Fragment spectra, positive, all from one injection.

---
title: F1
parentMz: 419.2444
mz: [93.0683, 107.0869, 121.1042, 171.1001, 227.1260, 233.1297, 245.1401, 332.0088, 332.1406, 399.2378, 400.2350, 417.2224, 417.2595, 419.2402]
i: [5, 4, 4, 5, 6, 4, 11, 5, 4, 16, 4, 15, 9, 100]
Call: Mass differences fit HF to 399.2378. Eluted at 4.5 min.

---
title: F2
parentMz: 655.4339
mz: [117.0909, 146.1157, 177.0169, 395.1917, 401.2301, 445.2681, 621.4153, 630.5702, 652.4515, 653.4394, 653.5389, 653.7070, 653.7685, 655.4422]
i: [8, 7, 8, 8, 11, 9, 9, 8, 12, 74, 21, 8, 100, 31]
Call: By mass alone: 117.0909 C6H13O2+. Eluted at 8.8 min.

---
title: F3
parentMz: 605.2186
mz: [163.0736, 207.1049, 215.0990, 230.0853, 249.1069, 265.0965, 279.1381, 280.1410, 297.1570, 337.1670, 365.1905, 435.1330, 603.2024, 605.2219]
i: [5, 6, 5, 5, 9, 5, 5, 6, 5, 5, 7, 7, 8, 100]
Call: Best ion formula, uncertain: C28H38NaO13+. This scan alone may not settle the call. Eluted at 2.6 min.

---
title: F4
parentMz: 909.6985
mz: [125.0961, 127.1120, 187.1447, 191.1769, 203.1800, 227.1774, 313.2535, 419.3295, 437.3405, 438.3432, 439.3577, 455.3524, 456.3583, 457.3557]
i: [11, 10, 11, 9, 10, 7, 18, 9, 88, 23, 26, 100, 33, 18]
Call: Best ion formula, uncertain: C60H93O6+. Eluted at 7.5 min.
Peaks: 125.0961 = C8H13O+; 127.1120 = C8H15O+; 203.1800 = C15H23+; 313.2535 = C22H33O+; 419.3295 = C30H43O+; 437.3405 = C30H45O2+; 439.3577 = C30H47O2+; 455.3524 = C30H47O3+

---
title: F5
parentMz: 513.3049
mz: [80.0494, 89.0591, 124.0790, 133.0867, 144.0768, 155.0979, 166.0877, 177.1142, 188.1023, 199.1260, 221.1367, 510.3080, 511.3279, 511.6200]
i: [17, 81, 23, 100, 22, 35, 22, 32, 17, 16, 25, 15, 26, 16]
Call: By mass alone: 89.0591 C4H9O2+, 80.0494 C5H6N+. Commonly read as 89.0591 (polyethylene glycol unit), though other structures fit. Eluted at 3.7 min.

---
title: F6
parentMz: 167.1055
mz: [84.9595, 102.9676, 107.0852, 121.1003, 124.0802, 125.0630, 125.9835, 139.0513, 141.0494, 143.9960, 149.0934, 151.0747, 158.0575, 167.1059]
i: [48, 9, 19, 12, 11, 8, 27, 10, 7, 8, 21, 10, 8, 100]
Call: Mass differences fit CH2O2 to 121.1003, C2H4O2 to 107.0852. By mass alone: 121.1003 C9H13+, 107.0852 C8H11+. Eluted at 1.1 min.

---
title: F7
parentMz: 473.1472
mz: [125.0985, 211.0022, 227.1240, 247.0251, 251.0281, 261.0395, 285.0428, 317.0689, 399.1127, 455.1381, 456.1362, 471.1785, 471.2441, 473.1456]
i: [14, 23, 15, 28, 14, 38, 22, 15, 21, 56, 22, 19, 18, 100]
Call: Best ion formula, uncertain: C24H26ClN2O6+. Eluted at 3.9 min.

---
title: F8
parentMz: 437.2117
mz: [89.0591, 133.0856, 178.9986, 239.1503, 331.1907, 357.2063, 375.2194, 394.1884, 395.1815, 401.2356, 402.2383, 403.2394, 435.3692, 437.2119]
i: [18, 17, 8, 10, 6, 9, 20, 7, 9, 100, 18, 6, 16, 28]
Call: Mass differences fit HCl to 401.2356. By mass alone: 133.0856 C6H13O3+, 89.0591 C4H9O2+. Commonly read as 133.0856 (polyethylene glycol unit), 89.0591 (polyethylene glycol unit), though other structures fit. Eluted at 7.2 min.

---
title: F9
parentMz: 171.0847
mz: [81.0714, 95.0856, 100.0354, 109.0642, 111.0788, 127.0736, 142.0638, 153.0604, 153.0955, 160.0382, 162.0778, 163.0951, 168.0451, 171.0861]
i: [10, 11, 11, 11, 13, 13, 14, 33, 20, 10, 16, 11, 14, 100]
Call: By mass alone: 95.0856 C7H11+. Eluted at 0.9 min.

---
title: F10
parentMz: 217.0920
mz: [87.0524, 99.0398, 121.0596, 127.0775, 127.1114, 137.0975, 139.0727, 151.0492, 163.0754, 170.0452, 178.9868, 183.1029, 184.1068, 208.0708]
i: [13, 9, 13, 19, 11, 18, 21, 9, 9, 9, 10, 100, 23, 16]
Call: Mass differences fit H2S to 183.1029. Eluted at 1.4 min.

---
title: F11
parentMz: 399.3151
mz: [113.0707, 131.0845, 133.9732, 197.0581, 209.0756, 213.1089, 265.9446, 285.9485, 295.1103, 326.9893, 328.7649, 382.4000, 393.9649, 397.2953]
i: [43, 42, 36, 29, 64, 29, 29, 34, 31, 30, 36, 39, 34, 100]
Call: By mass alone: 113.0707 C5H9N2O+. Eluted at 9.9 min.

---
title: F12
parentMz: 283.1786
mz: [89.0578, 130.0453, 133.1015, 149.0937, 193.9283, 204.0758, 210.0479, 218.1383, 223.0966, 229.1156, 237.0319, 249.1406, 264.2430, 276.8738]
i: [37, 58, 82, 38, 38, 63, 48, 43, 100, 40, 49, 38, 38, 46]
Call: By mass alone: 133.1015 C10H13+. Eluted at 1.4 min.

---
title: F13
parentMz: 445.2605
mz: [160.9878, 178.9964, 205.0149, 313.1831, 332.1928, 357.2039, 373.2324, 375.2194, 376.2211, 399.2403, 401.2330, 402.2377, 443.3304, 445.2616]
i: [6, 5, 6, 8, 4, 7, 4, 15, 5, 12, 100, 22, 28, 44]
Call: Best ion formula, uncertain: C27H33N4O2+. Eluted at 7.2 min.
Peaks: 375.2194 = C25H29NO2+•; 401.2330 = C25H29N4O+ loss of C2H4O; 445.2616 = precursor

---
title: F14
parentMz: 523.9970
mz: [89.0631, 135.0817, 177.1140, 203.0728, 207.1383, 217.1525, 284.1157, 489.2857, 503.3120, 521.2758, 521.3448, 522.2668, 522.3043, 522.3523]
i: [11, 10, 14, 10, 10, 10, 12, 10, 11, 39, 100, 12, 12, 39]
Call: Unassigned. Eluted at 4.4 min.

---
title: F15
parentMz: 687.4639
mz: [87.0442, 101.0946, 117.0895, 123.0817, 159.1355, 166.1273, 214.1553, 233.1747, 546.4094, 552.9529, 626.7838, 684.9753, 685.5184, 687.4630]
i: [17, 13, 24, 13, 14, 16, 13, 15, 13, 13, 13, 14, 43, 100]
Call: By mass alone: 87.0442 C4H7O2+. Eluted at 8.9 min.

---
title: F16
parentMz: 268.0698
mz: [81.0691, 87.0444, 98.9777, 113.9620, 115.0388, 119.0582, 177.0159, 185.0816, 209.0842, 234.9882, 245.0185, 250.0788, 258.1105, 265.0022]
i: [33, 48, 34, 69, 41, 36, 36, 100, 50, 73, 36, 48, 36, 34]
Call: By mass alone: 115.0388 C5H7O3+, 87.0444 C4H7O2+, 81.0691 C6H9+. Eluted at 1.9 min.

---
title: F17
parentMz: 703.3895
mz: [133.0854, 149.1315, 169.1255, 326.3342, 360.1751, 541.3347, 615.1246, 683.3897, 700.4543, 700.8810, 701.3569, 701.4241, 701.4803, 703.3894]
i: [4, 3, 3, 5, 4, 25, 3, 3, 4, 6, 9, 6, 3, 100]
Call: Mass differences fit C6H10O5 to 541.3347. By mass alone: 149.1315 C11H17+. Eluted at 5.8 min.

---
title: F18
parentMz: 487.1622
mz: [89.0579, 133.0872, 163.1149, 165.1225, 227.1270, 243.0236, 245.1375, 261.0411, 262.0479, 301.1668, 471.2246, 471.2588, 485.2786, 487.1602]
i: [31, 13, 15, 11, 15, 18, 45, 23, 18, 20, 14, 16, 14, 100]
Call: By mass alone: 165.1225 C6H17N2O3+. Eluted at 4.1 min.

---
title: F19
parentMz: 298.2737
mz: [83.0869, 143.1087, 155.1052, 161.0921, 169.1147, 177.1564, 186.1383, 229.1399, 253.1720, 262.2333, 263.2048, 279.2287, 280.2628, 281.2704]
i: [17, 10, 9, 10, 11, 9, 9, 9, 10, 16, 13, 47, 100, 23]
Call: Ion formula C18H36NO2+; adduct and structure open. Eluted at 5.1 min.

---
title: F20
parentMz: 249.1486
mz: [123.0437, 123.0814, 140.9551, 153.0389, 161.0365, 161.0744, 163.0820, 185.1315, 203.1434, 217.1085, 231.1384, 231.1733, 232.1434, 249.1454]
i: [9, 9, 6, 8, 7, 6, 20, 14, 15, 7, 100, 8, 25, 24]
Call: C15H21O3+; most likely C15H20O3 as [M+H]+. No structure assigned. Eluted at 4.6 min.
Peaks: 123.0437 = C7H7O2+; 185.1315 = C14H17+ loss of CH2O2 + H2O; 203.1434 = C14H19O+ loss of CH2O2; 231.1384 = C15H19O2+ loss of H2O; 249.1454 = precursor
Possible structures for C15H20O3 [M+H]+ (probability): Atractylenolide III, C=C1CCCC2(C)CC3(O)OC(=O)C(C)=C3CC12 (0.10); none of these (0.90)

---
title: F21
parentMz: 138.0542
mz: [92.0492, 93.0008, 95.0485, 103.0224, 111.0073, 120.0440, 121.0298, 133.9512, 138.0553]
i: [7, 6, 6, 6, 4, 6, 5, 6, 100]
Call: Best ion formula, uncertain: C7H8NO2+. This scan alone may not settle the call. Eluted at 1.1 min.

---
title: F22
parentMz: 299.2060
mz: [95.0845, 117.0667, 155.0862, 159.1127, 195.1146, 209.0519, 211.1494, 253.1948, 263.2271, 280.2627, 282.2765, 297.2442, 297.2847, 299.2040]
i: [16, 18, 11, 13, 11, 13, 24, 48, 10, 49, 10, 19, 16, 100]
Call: By mass alone: 159.1127 C7H15N2O2+. Eluted at 5.3 min.

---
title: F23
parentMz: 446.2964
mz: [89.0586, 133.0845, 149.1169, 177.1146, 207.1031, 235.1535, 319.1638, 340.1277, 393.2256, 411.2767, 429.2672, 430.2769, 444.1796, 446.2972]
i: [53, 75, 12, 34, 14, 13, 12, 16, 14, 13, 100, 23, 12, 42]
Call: Best ion formula, uncertain: C19H44NO10+. This ion alone may not settle the call. Eluted at 2.6 min.

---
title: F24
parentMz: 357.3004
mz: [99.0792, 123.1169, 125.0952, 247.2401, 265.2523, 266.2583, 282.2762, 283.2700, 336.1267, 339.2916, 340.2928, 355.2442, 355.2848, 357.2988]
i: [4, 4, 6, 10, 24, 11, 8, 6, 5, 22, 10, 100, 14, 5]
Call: Best ion formula, uncertain: C21H41O4+. Eluted at 6.2 min.

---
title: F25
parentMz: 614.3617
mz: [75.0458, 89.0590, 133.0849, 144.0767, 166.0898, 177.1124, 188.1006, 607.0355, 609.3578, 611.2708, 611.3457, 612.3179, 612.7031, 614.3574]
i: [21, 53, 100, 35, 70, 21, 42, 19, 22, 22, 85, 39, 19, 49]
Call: By mass alone: 144.0767 C5H10N3O2+, 89.0590 C4H9O2+. Commonly read as 89.0590 (polyethylene glycol unit), though other structures fit. Eluted at 3.8 min.

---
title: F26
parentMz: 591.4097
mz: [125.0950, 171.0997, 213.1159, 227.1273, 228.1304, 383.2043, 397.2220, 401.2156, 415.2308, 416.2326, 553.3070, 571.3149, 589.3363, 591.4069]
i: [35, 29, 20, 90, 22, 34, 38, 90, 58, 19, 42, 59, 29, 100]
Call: No annotation. Eluted at 4.9 min.

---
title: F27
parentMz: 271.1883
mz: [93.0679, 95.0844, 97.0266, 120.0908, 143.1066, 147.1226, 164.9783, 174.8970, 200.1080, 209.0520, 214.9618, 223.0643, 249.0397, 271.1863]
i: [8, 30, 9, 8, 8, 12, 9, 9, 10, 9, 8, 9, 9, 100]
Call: No confident match or formula. Eluted at 4.2 min.

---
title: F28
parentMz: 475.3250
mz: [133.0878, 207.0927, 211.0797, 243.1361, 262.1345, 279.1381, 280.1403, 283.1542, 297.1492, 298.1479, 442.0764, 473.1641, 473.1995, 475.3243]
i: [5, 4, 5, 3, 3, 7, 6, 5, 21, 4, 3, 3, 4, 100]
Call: Ion formula C24H44N4NaO4+; adduct and structure open. This ion alone may not settle the call. Eluted at 2.7 min.
